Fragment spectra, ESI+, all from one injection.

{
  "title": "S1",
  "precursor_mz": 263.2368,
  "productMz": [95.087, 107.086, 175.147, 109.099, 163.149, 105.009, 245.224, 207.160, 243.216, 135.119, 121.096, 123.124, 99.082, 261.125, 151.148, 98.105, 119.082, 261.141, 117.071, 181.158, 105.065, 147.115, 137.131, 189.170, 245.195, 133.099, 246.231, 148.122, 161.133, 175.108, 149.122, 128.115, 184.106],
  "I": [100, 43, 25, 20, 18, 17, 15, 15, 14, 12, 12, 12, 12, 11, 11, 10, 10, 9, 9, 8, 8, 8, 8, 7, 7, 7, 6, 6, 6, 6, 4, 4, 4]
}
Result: Ion formula C18H31O+; adduct and structure open. Much of the strong signal is not assigned to this ion. It comes off at 447 s.

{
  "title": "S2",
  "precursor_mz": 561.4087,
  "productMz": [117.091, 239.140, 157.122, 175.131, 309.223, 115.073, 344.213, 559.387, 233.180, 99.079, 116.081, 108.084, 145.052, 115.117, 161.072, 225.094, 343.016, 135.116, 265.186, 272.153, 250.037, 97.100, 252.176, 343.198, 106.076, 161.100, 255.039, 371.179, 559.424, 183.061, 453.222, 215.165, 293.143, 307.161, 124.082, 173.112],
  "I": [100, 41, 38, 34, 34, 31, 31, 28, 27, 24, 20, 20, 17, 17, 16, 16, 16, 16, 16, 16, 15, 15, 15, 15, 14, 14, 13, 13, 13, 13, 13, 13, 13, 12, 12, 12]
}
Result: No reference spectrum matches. No formula scored well. Small ions: 116.081 C4H10N3O+, 97.100 C7H13+. It comes off at 450 s.

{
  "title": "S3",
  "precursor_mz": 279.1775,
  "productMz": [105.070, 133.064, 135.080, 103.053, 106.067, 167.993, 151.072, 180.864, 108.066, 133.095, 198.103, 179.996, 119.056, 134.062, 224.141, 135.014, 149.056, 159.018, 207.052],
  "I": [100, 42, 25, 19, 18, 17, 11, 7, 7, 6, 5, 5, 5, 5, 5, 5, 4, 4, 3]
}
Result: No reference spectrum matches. Tentative formulas, best first: C13H27O6+, score 0.14. Small ions: 105.070 C8H9+. It comes off at 461 s.

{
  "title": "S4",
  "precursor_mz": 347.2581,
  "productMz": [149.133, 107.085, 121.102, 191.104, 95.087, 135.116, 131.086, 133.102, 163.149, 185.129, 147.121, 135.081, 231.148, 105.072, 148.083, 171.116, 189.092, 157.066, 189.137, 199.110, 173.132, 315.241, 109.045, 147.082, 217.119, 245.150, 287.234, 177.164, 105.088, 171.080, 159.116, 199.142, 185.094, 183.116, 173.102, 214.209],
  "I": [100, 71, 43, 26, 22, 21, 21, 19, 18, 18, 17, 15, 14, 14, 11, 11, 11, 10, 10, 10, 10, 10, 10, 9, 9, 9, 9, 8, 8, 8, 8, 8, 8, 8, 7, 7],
  "ion": ["C11H17+", "C8H11+", "C9H13+", "", "", "C10H15+", "C10H11+", "C10H13+", "C12H19+", "", "", "C9H11O+", "", "", "", "C13H15+", "C12H13O2+", "C11H9O+", "", "", "C13H17+", "", "", "", "", "", "C20H31O+ (C2H4O2 lost)", "C13H21+", "", "C12H11O+", "C12H15+", "", "", "C14H15+", "", ""]
}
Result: Tentative composition C22H35O3+. It comes off at 470 s.

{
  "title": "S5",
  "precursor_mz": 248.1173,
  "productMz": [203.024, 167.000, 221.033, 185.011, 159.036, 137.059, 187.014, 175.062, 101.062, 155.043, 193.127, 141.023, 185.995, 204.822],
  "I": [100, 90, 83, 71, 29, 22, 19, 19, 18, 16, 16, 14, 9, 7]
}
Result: Likely metal adduct ion. It comes off at 379 s.

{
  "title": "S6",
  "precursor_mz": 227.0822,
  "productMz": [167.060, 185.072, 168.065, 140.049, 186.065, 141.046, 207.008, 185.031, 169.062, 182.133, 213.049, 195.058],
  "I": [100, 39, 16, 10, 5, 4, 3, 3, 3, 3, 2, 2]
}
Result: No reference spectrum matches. Tentative formulas, best first: C11H16O3P+, score 0.48. Precursor loses C2H2O to 185.072, C2H4O2 to 167.060. It comes off at 208 s.

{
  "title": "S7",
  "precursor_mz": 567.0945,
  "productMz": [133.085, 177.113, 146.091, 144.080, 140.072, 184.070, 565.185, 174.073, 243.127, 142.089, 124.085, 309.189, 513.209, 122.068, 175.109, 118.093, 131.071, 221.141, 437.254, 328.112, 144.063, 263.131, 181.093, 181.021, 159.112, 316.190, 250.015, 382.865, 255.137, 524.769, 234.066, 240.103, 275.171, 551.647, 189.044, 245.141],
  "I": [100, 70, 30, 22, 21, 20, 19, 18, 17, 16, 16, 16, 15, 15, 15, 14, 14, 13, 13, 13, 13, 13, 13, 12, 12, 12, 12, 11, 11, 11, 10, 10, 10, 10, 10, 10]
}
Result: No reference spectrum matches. No formula scored well. Small ions: 146.091 C5H12N3O2+, 144.080 C10H10N+. It comes off at 259 s.

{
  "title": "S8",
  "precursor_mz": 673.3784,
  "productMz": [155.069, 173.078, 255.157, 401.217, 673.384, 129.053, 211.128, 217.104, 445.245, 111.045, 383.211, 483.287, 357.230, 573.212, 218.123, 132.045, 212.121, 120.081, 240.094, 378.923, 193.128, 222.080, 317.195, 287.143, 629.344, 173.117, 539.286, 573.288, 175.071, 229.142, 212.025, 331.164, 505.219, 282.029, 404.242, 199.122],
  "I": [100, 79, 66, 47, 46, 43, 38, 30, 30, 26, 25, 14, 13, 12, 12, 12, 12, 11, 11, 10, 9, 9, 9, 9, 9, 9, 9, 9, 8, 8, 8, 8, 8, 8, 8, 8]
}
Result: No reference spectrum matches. No formula scored well. Small ions: 120.081 C8H10N+, 111.045 C6H7O2+. It comes off at 394 s.

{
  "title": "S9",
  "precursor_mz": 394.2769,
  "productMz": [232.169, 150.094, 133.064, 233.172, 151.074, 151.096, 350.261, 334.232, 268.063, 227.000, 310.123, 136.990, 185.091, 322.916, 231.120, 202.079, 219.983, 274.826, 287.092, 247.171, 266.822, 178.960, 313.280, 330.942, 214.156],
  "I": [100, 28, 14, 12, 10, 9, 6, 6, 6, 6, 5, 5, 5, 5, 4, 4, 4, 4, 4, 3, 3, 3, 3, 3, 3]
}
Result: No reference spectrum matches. Tentative formulas, best first: C23H40NO2S+, score 0.09. It comes off at 290 s.

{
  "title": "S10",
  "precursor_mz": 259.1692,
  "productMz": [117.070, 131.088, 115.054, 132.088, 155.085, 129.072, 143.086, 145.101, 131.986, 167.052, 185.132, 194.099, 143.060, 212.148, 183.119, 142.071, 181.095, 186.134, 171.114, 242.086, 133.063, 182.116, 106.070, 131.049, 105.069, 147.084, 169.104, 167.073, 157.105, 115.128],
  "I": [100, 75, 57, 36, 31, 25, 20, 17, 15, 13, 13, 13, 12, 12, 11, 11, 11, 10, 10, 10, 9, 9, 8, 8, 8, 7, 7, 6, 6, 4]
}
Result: C17H23O2+; most likely C17H22O2 as [M+H]+. No structure assigned. Much of the strong signal is not assigned to this ion. It comes off at 347 s.

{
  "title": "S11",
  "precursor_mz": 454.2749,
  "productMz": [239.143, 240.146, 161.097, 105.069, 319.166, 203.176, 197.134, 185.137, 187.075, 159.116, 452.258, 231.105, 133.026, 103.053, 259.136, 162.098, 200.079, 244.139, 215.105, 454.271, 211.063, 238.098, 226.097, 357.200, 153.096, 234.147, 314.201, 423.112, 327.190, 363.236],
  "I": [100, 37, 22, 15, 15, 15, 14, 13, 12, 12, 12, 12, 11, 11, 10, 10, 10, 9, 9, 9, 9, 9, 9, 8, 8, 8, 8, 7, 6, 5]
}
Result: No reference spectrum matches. No formula scored well. Small ions: 159.116 C12H15+, 105.069 C8H9+. It comes off at 406 s.

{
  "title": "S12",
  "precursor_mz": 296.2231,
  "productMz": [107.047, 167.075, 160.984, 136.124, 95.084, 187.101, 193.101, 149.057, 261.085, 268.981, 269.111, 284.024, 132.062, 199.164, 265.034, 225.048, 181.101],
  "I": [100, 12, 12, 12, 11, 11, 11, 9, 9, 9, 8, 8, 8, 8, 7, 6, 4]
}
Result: Tentative composition C17H30NO3+. A better scan would help confirm this. Much of the strong signal is not assigned to this ion. It comes off at 345 s.

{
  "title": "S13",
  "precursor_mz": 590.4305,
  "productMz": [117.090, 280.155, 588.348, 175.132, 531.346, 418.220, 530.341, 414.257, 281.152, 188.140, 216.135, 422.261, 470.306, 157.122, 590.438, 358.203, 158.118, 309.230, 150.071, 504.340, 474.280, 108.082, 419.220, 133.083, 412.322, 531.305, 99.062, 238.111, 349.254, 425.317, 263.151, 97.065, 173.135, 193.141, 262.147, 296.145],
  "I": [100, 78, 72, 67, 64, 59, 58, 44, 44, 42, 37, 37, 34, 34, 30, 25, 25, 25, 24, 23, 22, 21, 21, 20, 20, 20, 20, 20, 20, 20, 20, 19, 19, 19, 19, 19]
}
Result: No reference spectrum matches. No formula scored well. Small ions: 158.118 C8H16NO2+, 108.082 C7H10N+. It comes off at 460 s.

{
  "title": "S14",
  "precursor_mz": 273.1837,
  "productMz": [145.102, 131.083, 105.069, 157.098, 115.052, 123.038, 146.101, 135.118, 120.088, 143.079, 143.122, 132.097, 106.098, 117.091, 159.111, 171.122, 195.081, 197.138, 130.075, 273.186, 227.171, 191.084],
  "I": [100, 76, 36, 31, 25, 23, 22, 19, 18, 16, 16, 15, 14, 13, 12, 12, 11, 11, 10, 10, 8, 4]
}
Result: Tentative composition C18H25O2+. Much of the strong signal is not assigned to this ion. It comes off at 368 s.

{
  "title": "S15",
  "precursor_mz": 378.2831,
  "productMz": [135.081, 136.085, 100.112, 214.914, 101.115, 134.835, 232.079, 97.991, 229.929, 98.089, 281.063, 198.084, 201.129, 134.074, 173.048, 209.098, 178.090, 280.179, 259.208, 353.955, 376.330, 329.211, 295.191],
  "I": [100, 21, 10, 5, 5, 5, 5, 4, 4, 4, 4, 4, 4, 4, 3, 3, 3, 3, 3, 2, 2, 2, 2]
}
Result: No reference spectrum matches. Tentative formulas, best first: C19H40NO6+, score 0.15. Small ions: 135.081 C9H11O+, 100.112 C6H14N+. It comes off at 357 s.

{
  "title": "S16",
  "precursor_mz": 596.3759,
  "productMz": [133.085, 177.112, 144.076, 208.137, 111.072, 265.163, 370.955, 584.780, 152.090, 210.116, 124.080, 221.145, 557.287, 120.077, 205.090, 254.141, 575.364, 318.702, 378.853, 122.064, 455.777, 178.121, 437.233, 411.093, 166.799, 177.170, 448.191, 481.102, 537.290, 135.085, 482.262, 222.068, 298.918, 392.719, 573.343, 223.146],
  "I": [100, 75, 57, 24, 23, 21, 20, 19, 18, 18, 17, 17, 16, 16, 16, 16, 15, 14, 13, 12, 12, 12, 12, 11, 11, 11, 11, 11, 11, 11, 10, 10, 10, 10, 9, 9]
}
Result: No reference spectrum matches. No formula scored well. Small ions: 144.076 C5H10N3O2+. It comes off at 249 s.

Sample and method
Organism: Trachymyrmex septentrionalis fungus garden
Mass spectrometer: maXis
Material: fungus garden
Method: C18 UHPLC, maXis Q-TOF ESI
Extract: DCM:MeOH 2:1
Dataset: 20180213 NSF FGA metadata MassIVE
Accession: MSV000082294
